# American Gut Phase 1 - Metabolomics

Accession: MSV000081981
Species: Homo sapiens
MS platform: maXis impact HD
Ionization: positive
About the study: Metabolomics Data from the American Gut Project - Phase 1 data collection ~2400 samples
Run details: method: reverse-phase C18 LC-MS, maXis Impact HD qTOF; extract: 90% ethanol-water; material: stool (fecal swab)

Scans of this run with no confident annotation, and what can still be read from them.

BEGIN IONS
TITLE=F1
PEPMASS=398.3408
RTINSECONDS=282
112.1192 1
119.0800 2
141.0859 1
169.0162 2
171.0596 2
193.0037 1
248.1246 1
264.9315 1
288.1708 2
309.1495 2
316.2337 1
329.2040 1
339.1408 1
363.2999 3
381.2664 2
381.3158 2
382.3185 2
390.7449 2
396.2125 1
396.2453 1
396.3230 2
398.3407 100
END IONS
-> Tentative composition C27H44NO+.

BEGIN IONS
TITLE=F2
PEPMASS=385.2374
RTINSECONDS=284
121.0629 11 C8H9O+
121.0978 11
135.0792 13 C9H11O+
147.0787 15 C10H11O+
147.1110 5
159.0768 10
161.0948 6 C11H13O+
173.0913 12
207.1382 6
211.1088 5 C15H15O+ loss of C9H18O3
225.1294 8
241.1548 6 C17H21O+ loss of C7H12O3
321.2195 26 C23H29O+ loss of CH2O2 + H2O
322.2213 10
323.1418 11
331.2035 8 C24H27O+ loss of 3 H2O
339.2285 7 C23H31O2+ loss of CH2O2
349.2154 21 C24H29O2+ loss of 2 H2O
365.3130 6
367.2249 70 C24H31O3+ loss of H2O
368.2305 15
383.1676 100
END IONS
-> Ion C24H33O4+, likely [M+H]+ of C24H32O4; structure open.
Structure candidates for C24H32O4 [M+H]+, most likely first: CC(CCC(=O)O)C1CCC2C3CCC4=CC(=O)C=CC4(C)C3CC(=O)C12C (0.39); something else (0.61)

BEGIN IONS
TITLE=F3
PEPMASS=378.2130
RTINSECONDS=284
79.0524 14 C6H7+
91.0550 11
93.0648 11
115.0526 8 C9H7+
115.0849 9
121.0798 9
121.1004 100 C9H13+
123.1140 16
147.0777 7 C10H11O+
177.1255 28 C12H17O+
237.1482 30 C14H21O3+ loss of C3H11NO5
242.1414 8
255.1709 10
256.1787 8
273.1825 15
290.2144 14
301.1637 71 C15H25O6+ loss of C2H7NO2
302.1651 9
319.1527 20
361.2815 36
363.3103 7
366.0726 9
END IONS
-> Ion C17H32NO8+, likely [M+NH4]+ of C17H28O8; structure open. A better scan would help confirm this.
Structure candidates for C17H28O8 [M+NH4]+, most likely first: [5-acetyloxy-3,3-bis(2-acetyloxyethyl)pentyl] acetate, CC(=O)OCCC(CCOC(C)=O)(CCOC(C)=O)CCOC(C)=O (0.13); 4,6,8-triacetyloxynonan-2-yl acetate, CC(=O)OC(C)CC(CC(CC(C)OC(C)=O)OC(C)=O)OC(C)=O (0.10); [(2R,3R,4R,5S)-3,4,5-triacetyloxynonan-2-yl] acetate, CCCCC(OC(C)=O)C(OC(C)=O)C(OC(C)=O)C(C)OC(C)=O (0.05); something else (0.72)

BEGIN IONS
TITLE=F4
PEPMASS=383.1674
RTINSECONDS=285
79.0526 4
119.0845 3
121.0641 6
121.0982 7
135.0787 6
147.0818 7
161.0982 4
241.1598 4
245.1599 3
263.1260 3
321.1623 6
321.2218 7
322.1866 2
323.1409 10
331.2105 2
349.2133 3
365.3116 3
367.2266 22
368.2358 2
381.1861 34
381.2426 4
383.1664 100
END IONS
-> Tentative composition C17H28NaO8+.

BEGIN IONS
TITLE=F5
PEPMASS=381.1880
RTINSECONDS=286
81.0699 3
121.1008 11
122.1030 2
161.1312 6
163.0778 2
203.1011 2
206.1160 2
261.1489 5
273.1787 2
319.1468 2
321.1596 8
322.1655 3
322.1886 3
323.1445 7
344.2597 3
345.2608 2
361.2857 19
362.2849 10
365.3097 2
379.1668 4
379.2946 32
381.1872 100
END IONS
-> Tentative composition C18H30NaO7+. A better scan would help confirm this.

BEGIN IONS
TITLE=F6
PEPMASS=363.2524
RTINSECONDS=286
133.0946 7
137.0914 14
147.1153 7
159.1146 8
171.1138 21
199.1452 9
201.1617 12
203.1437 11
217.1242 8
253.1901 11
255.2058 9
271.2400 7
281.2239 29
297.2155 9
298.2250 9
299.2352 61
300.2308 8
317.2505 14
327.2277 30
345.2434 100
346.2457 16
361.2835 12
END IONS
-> Ion C22H35O4+, likely [M+H]+ of C22H34O4; structure open.

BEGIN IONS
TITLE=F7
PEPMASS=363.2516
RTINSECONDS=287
133.1009 10 C10H13+
145.0993 15 C11H13+
159.1127 11
171.1134 18
173.1314 11 C13H17+ loss of C9H18O4
187.1449 10 C14H19+ loss of C8H16O4
253.1928 17 C19H25+ loss of C3H10O4
281.2231 34 C21H29+ loss of CH6O4
297.2187 49 C21H29O+ loss of CH6O3
298.2253 12
299.2363 59 C21H31O+ loss of CH2O2 + H2O
300.2372 14
315.2308 36 C21H31O2+ loss of CH4O2
316.2298 14
317.2438 27 C21H33O2+ loss of CH2O2
327.2326 28
343.2278 63
344.2312 19
345.2406 100 C22H33O3+ loss of H2O
346.2433 24
361.2367 16
363.2489 31 C22H35O4+ precursor
END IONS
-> Ion C22H35O4+, likely [M+H]+ of C22H34O4; structure open.

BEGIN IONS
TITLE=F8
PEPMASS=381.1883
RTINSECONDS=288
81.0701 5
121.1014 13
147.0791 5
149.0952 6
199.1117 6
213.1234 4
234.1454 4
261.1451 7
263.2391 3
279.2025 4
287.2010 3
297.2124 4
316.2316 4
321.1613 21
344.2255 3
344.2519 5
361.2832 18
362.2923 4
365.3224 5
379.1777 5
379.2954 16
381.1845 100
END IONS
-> Tentative composition C18H30NaO7+. A better scan would help confirm this.

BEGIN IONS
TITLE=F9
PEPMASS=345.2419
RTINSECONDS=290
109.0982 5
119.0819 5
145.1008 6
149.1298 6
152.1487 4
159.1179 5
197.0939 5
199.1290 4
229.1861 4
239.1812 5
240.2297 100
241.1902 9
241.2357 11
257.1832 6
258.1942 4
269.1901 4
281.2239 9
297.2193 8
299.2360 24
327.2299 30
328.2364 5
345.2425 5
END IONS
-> Tentative composition C22H33O3+. Some main peaks are unassigned, so the spectrum may be mixed.

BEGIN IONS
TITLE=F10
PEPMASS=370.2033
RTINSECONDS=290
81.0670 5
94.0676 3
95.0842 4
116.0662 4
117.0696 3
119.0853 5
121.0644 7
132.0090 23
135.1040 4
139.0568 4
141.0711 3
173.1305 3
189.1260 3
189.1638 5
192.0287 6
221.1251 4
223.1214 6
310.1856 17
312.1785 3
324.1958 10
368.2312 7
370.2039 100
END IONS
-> Tentative composition C19H32NO4S+. A better scan would help confirm this.

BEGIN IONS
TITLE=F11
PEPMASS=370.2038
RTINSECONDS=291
116.0682 3 C5H10NO2+
121.1004 7 C9H13+
132.0092 13 C4H6NO2S+
134.0251 5 C4H8NO2S+
147.0789 6 C10H11O+
173.0923 4
175.1559 3
192.0301 3 C6H10NO4S+ loss of C13H22
193.1219 4 C12H17O2+ loss of C7H15NO2S
203.1122 3
205.1588 3
213.1328 3
264.1956 3
295.1684 3 C17H27O2S+ loss of C2H5NO2
310.1820 18 C17H28NO2S+ loss of C2H4O2
311.1832 4
324.1991 10 C18H30NO2S+ loss of CH2O2
330.1331 3
333.0156 3
348.9916 3
352.1953 4
370.2034 100 C19H32NO4S+ precursor
END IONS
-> Tentative composition C19H32NO4S+. A better scan would help confirm this.

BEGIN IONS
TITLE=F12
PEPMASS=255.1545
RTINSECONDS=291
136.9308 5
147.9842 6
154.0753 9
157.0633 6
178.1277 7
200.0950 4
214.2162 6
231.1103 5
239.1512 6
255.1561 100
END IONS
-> Tentative composition C12H24NaO4+. A better scan would help confirm this.

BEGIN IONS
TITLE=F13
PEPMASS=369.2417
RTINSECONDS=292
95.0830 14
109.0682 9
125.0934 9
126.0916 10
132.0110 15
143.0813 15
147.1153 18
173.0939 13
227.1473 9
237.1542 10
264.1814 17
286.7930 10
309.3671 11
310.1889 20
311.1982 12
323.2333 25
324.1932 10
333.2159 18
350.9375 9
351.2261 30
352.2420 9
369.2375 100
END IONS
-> Tentative composition C24H33O3+.

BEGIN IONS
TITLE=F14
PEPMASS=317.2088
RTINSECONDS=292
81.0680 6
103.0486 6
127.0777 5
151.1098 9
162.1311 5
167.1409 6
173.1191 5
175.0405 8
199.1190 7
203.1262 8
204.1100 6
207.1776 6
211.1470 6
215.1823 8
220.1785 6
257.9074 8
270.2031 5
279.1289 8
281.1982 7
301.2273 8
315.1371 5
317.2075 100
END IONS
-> Tentative composition C20H29O3+. A better scan would help confirm this.

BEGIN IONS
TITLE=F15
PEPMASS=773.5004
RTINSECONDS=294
323.2357 16 C23H31O+
324.2411 4
351.2289 9 C24H31O2+
352.2316 4
369.2418 43
370.2455 9
371.2539 5 C24H35O3+
387.2517 100 C24H35O4+
388.2559 24
389.2675 65 C24H37O4+
390.2718 13
END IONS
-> Tentative composition C48H69O8+. A better scan would help confirm this.

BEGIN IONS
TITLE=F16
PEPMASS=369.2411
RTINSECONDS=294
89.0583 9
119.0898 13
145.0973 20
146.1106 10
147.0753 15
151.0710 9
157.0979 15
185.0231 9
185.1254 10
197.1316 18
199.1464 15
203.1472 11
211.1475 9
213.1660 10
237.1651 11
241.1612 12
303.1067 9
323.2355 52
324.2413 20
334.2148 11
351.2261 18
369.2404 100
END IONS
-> Tentative composition C24H33O3+.

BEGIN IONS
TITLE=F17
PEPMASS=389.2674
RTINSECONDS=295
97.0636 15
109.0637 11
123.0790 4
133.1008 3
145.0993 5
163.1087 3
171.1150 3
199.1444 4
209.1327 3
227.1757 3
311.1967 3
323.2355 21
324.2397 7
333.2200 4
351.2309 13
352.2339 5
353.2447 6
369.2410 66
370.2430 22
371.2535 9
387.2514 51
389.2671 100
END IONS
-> Ion C24H37O4+, likely [M+H]+ of C24H36O4; structure open.

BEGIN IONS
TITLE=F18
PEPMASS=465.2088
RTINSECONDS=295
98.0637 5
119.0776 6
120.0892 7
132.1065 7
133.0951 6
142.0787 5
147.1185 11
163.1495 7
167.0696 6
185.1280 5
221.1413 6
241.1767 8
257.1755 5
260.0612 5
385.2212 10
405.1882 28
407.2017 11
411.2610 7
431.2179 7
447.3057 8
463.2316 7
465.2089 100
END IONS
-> Tentative composition C22H34NaO9+. A better scan would help confirm this.

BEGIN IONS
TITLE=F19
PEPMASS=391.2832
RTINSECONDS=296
97.0620 17
109.0632 21 C7H9O+
119.0844 10 C9H11+
133.1007 14 C10H13+
135.1145 10 C10H15+
147.1160 14 C11H15+
199.1459 11 C15H19+ loss of C9H20O4
215.1768 19 C16H23+ loss of C8H16O4
229.1560 19 C16H21O+ loss of C8H18O3
233.1874 9 C16H25O+ loss of C8H14O3
309.2505 17
327.2670 91 C23H35O+ loss of CH2O2 + H2O
328.2775 8
335.2360 8
337.2467 16 C24H33O+ loss of 3 H2O
353.2436 14
355.2635 56 C24H35O2+ loss of 2 H2O
356.2722 11
371.2536 13
373.2729 84 C24H37O3+ loss of H2O
374.2720 22
389.2688 100
END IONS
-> The ion is C24H39O4+.

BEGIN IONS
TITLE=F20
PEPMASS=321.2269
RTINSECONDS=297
171.0221 4
171.1360 100 C10H19O2+ loss of C6H14O4
172.1382 12
207.1251 3
216.9970 3
261.1473 6
END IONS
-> [M+H]+ of C16H32O6, probably 2-[2-[2-(2-hydroxyethoxy)ethoxy]ethoxy]ethyl octanoate, CCCCCCCC(=O)OCCOCCOCCOCCO.
Structure candidates for C16H32O6 [M+H]+, most likely first: 2-[2-[2-(2-hydroxyethoxy)ethoxy]ethoxy]ethyl octanoate, CCCCCCCC(=O)OCCOCCOCCOCCO (0.79); something else (0.21)

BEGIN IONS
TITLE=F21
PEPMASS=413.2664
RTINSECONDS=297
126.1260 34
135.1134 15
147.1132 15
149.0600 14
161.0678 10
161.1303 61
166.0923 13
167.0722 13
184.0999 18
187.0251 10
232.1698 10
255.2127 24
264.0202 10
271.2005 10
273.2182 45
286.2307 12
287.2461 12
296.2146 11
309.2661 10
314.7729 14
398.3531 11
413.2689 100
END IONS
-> Small ions: 126.1260 C8H16N+.

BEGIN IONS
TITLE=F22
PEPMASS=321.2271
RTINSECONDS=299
127.1115 7 C8H15O+ loss of C8H18O5
149.1237 4
155.0661 5
166.1532 5
171.1361 100 C10H19O2+ loss of C6H14O4
172.1358 13
177.0553 7
181.0493 3
195.1173 5
197.0781 6
199.1586 7
203.1144 4
222.0846 3
224.1769 4
237.1064 3
243.1902 8
244.1005 4
262.1440 3
273.1349 3
289.0976 5
319.1760 4
319.2195 10
END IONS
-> Ion C16H33O6+, likely [M+H]+ of C16H32O6; structure open. A better scan would help confirm this.
Structure candidates for C16H32O6 [M+H]+, most likely first: 2-[2-[2-(2-hydroxyethoxy)ethoxy]ethoxy]ethyl octanoate, CCCCCCCC(=O)OCCOCCOCCOCCO (0.35); something else (0.65)
